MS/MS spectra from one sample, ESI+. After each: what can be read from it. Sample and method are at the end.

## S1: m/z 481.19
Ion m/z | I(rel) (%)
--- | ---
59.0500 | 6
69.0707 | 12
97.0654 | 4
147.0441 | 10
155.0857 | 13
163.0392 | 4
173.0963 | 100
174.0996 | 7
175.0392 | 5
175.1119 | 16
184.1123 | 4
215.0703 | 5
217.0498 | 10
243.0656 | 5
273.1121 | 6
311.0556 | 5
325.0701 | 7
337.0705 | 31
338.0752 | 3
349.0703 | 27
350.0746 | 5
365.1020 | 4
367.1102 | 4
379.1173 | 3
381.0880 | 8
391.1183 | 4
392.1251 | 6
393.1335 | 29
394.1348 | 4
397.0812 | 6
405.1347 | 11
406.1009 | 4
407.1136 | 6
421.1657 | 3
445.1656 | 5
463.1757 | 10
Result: Likely calcium adduct ion: CaC18H36N3O7Cl+. Retention time: 41.9 min.

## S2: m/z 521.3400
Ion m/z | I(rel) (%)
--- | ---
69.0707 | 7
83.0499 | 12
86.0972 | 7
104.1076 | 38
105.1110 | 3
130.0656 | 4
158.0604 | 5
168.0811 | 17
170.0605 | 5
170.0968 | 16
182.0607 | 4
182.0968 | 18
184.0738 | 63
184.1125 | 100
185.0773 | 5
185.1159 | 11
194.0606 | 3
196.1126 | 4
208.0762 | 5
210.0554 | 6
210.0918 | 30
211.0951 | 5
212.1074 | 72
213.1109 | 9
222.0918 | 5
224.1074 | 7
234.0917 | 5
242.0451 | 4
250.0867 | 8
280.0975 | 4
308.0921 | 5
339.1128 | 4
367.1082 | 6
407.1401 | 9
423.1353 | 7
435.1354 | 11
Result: Low-mass fragments fit 170.0968 C12H12N+, 104.1076 C5H14NO+. Often a marker: 104.1076 (choline); isomers are possible. No confident formula. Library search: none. Retention time: 41.9 min.

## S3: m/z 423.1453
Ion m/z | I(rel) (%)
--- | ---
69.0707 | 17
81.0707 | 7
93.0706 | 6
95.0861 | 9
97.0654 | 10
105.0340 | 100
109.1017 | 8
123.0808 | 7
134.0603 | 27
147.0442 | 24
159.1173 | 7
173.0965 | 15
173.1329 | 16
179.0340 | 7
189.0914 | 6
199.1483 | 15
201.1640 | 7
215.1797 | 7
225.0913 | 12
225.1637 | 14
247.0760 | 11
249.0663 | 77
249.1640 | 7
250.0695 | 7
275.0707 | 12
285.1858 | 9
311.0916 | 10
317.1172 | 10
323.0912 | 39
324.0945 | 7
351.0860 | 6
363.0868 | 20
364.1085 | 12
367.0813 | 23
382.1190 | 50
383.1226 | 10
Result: Low-mass fragments fit 173.1329 C13H17+, 159.1173 C12H15+, 123.0808 C8H11O+, 109.1017 C8H13+, 97.0654 C6H9O+, 95.0861 C7H11+. No confident formula. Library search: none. Retention time: 41.9 min.

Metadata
Organism or sample type: Aspergillus terreus
MS platform: Q Exactive
Data set: FAC-MS A terreus
Keywords: FAC-MS
Accession: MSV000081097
